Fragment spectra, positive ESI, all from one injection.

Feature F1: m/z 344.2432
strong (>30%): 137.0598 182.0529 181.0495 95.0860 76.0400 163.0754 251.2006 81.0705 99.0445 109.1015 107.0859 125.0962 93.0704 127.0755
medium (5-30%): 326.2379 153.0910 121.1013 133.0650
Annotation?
Tentative composition C18H34NO5+. Eluted at 179 s.
Annotated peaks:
- 251.2006 = C16H27O2+ loss of C2H7NO3
- 181.0495 = C9H9O4+
- 163.0754 = C10H11O2+
- 153.0910 = C9H13O2+
- 137.0598 = C8H9O2+
- 133.0650 = C9H9O+
- 127.0755 = C7H11O2+
- 121.1013 = C9H13+
- 109.1015 = C8H13+
- 107.0859 = C8H11+
- 99.0445 = C5H7O2+
- 95.0860 = C7H11+
- 93.0704 = C7H9+
- 81.0705 = C6H9+
- 76.0400 = C2H6NO2+
Ranked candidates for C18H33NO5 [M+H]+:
- 0.13 O=C(O)CNC(=O)CCCCCCCCC(=O)CCCCCCO (in silico)
- 0.87 not listed

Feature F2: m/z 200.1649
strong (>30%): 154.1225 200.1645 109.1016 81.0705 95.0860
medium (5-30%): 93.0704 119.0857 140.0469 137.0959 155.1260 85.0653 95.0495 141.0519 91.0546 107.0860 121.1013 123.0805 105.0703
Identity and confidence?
C11H22NO2+; most likely C11H21NO2 as [M+H]+. No structure assigned. Eluted at 195 s.
Annotated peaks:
- 200.1645 = C11H22NO2+ precursor
- 154.1225 = C9H16NO+ loss of C2H6O
- 137.0959 = C9H13O+ loss of C2H9NO
- 121.1013 = C9H13+ loss of C2H9NO2
- 119.0857 = C9H11+ loss of C2H11NO2
- 109.1016 = C8H13+ loss of C3H9NO2
- 107.0860 = C8H11+ loss of C3H11NO2
- 105.0703 = C8H9+ loss of C3H13NO2
- 95.0860 = C7H11+
- 95.0495 = C6H7O+
- 93.0704 = C7H9+
- 91.0546 = C7H7+
- 85.0653 = C5H9O+
- 81.0705 = C6H9+

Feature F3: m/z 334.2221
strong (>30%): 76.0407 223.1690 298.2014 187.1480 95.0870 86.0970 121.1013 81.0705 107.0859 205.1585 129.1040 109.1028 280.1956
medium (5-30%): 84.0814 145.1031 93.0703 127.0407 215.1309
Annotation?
C16H32NO6+; most likely C16H31NO6 as [M+H]+. No structure assigned. Class: Carboxylic acids and derivatives. Eluted at 145 s.
Annotated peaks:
- 298.2014 = C16H28NO4+ loss of 2 H2O
- 223.1690 = C14H23O2+
- 215.1309 = C14H17NO+•
- 205.1585 = C14H21O+
- 187.1480 = C14H19+
- 121.1013 = C9H13+
- 107.0859 = C8H11+
- 93.0703 = C7H9+
- 86.0970 = C5H12N+
- 84.0814 = C5H10N+
- 81.0705 = C6H9+
Ranked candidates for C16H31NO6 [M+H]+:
- 0.13 O=C(O)CNC(=O)CCCCCCCC(O)C(O)CCCCO (in silico)
- 0.87 not listed

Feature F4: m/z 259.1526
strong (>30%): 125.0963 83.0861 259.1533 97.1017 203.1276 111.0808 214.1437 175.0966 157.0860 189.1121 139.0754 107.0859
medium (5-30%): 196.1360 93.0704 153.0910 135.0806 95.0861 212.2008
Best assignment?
Tentative composition C13H23O5+. Eluted at 193 s.
Annotated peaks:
- 259.1533 = C13H23O5+ precursor
- 203.1276 = C10H19O4+ loss of C3H4O
- 189.1121 = C9H17O4+ loss of C4H6O
- 175.0966 = C8H15O4+ loss of C5H8O
- 157.0860 = C8H13O3+
- 153.0910 = C9H13O2+
- 139.0754 = C8H11O2+
- 135.0806 = C9H11O+
- 111.0808 = C7H11O+
- 107.0859 = C8H11+
- 97.1017 = C7H13+
- 95.0861 = C7H11+
- 93.0704 = C7H9+
- 83.0861 = C6H11+

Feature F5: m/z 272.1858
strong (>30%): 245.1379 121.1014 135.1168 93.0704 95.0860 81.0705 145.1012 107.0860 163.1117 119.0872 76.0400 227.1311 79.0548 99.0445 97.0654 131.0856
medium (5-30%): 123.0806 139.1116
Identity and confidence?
Tentative composition C14H26NO4+. Eluted at 206 s.
Annotated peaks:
- 163.1117 = C11H15O+
- 145.1012 = C11H13+
- 139.1116 = C9H15O+
- 135.1168 = C10H15+
- 131.0856 = C10H11+
- 121.1014 = C9H13+
- 107.0860 = C8H11+
- 99.0445 = C5H7O2+
- 97.0654 = C6H9O+
- 95.0860 = C7H11+
- 93.0704 = C7H9+
- 81.0705 = C6H9+
- 79.0548 = C6H7+

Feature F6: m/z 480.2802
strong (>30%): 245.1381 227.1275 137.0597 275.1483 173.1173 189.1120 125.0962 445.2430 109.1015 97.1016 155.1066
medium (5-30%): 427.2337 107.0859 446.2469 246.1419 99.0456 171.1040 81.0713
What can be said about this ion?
Tentative composition C22H42NO10+. Eluted at 224 s.
Annotated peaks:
- 445.2430 = C22H37O9+ loss of H2O + NH3
- 427.2337 = C22H35O8+ loss of 2 H2O + NH3
- 275.1483 = C13H23O6+
- 245.1381 = C12H21O5+
- 227.1275 = C12H19O4+
- 189.1120 = C9H17O4+
- 173.1173 = C9H17O3+
- 171.1040 = C12H13N+•
- 155.1066 = C9H15O2+
- 137.0597 = C8H9O2+
- 109.1015 = C8H13+
- 107.0859 = C8H11+
- 97.1016 = C7H13+

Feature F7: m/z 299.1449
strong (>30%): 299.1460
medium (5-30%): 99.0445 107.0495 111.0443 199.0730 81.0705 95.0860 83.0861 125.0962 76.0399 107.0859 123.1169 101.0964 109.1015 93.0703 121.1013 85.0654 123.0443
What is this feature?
Tentative formulas, best first: C10H23N2O8+ (score 0.12, explains 90%). Low-mass fragments fit 123.1169 C9H15+, 121.1013 C9H13+, 109.1015 C8H13+, 107.0859 C8H11+, 107.0495 C7H7O+, 101.0964 C6H13O+, 99.0445 C5H7O2+, 95.0860 C7H11+, 93.0703 C7H9+, 85.0654 C5H9O+, 83.0861 C6H11+, 81.0705 C6H9+, 76.0399 C2H6NO2+. Eluted at 200 s.

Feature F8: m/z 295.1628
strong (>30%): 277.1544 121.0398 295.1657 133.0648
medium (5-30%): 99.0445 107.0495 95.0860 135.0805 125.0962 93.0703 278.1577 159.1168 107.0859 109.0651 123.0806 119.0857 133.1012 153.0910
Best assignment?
C15H23N2O4+; most likely C15H22N2O4 as [M+H]+. No structure assigned. Eluted at 169 s.
Annotated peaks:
- 295.1657 = C15H23N2O4+ precursor
- 277.1544 = C15H21N2O3+ loss of H2O
- 159.1168 = C12H15+
- 153.0910 = C9H13O2+
- 135.0805 = C9H11O+
- 133.1012 = C10H13+
- 133.0648 = C9H9O+
- 121.0398 = C6H5N2O+
- 119.0857 = C9H11+
- 109.0651 = C7H9O+
- 107.0859 = C8H11+
- 107.0495 = C7H7O+
- 99.0445 = C5H7O2+
- 95.0860 = C7H11+
- 93.0703 = C7H9+

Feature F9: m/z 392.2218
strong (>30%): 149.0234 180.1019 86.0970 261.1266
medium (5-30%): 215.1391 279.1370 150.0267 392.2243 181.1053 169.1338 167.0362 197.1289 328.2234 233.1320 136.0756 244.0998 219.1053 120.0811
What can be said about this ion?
C17H34N3O5S+; most likely C17H33N3O5S as [M+H]+. No structure assigned. Eluted at 140 s.
Annotated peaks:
- 392.2243 = C17H34N3O5S+ precursor
- 328.2234 = C16H30N3O4+ loss of CH4OS
- 279.1370 = C11H23N2O4S+
- 261.1266 = C11H21N2O3S+
- 244.0998 = C11H18NO3S+
- 233.1320 = C10H21N2O2S+
- 219.1053 = C10H19O3S+
- 215.1391 = C10H19N2O3+
- 197.1289 = C10H17N2O2+
- 180.1019 = C10H14NO2+
- 169.1338 = C9H17N2O+
- 149.0234 = C8H5O3+
- 136.0756 = C8H10NO+
- 120.0811 = C8H10N+
- 86.0970 = C5H12N+

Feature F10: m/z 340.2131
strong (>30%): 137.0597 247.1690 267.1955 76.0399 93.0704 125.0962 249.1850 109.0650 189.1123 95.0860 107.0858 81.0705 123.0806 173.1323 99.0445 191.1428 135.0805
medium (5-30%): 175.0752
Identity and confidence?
Tentative composition C18H30NO5+. Eluted at 186 s.
Annotated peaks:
- 267.1955 = C16H27O3+ loss of C2H3NO2
- 249.1850 = C16H25O2+ loss of C2H5NO3
- 247.1690 = C16H23O2+ loss of C2H7NO3
- 191.1428 = C13H19O+
- 189.1123 = C9H17O4+
- 175.0752 = C11H11O2+
- 173.1323 = C13H17+
- 137.0597 = C8H9O2+
- 135.0805 = C9H11O+
- 109.0650 = C7H9O+
- 107.0858 = C8H11+
- 99.0445 = C5H7O2+
- 95.0860 = C7H11+
- 93.0704 = C7H9+
- 81.0705 = C6H9+
- 76.0399 = C2H6NO2+

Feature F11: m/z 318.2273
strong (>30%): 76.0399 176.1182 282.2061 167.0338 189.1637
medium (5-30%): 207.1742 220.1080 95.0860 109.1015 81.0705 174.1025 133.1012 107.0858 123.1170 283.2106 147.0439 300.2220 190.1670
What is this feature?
Tentative composition C16H32NO5+. Eluted at 173 s.
Annotated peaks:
- 282.2061 = C16H28NO3+ loss of 2 H2O
- 207.1742 = C14H23O+
- 189.1637 = C14H21+
- 147.0439 = C9H7O2+
- 133.1012 = C10H13+
- 123.1170 = C9H15+
- 109.1015 = C8H13+
- 107.0858 = C8H11+
- 95.0860 = C7H11+
- 81.0705 = C6H9+
- 76.0399 = C2H6NO2+

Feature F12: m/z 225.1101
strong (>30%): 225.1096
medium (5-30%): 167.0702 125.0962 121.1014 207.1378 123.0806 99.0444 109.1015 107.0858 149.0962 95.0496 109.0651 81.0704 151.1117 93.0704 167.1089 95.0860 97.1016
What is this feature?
Tentative composition C10H18NaO4+. Eluted at 216 s.
Annotated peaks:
- 225.1096 = C10H18NaO4+ precursor
- 151.1117 = C10H15O+ loss of H3NaO3
- 149.0962 = C10H13O+ loss of H5NaO3
- 121.1014 = C9H13+
- 109.1015 = C8H13+
- 109.0651 = C7H9O+
- 107.0858 = C8H11+
- 99.0444 = C5H7O2+
- 97.1016 = C7H13+
- 95.0860 = C7H11+
- 95.0496 = C6H7O+
- 93.0704 = C7H9+
- 81.0704 = C6H9+

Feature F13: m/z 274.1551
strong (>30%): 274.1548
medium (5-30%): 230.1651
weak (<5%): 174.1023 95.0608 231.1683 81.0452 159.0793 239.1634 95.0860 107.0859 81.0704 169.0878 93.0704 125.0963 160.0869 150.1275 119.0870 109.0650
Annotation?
Tentative composition C15H20N3O2+. This spectrum alone may not be enough to confirm it. Eluted at 188 s.
Annotated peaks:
- 274.1548 = C15H20N3O2+ precursor
- 230.1651 = C14H20N3+ loss of CO2
- 174.1023 = C10H12N3+
- 169.0878 = C12H11N+•
- 160.0869 = C9H10N3+
- 159.0793 = C9H9N3+•
- 150.1275 = C10H16N+
- 109.0650 = C7H9O+
- 107.0859 = C8H11+
- 95.0860 = C7H11+
- 95.0608 = C5H7N2+
- 93.0704 = C7H9+
- 81.0704 = C6H9+
- 81.0452 = C4H5N2+

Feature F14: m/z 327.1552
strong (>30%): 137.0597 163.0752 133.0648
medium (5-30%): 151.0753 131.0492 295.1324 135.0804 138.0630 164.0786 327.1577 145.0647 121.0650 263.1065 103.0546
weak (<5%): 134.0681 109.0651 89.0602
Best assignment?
Tentative composition C15H23N2O6+. Another ion of the same compound would help confirm this. Eluted at 156 s.
Annotated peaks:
- 327.1577 = C15H23N2O6+ precursor
- 163.0752 = C10H11O2+
- 151.0753 = C9H11O2+
- 145.0647 = C10H9O+
- 137.0597 = C8H9O2+
- 135.0804 = C9H11O+
- 133.0648 = C9H9O+
- 131.0492 = C9H7O+
- 121.0650 = C8H9O+
- 109.0651 = C7H9O+
- 103.0546 = C8H7+
- 89.0602 = C4H9O2+

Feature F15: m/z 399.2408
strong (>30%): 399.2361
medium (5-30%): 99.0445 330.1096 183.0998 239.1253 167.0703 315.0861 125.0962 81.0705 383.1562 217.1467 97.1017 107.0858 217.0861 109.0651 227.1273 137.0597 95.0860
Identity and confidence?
Low-mass fragments fit 109.0651 C7H9O+, 107.0858 C8H11+, 99.0445 C5H7O2+, 97.1017 C7H13+, 95.0860 C7H11+, 81.0705 C6H9+. Eluted at 216 s.

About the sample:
Organism: Homo sapiens
MS platform: Q Exactive
Study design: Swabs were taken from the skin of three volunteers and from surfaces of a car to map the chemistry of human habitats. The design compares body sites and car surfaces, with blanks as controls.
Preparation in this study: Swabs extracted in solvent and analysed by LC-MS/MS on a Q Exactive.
Material: skin swab
Area: right
Study: MS Group 3 through 3
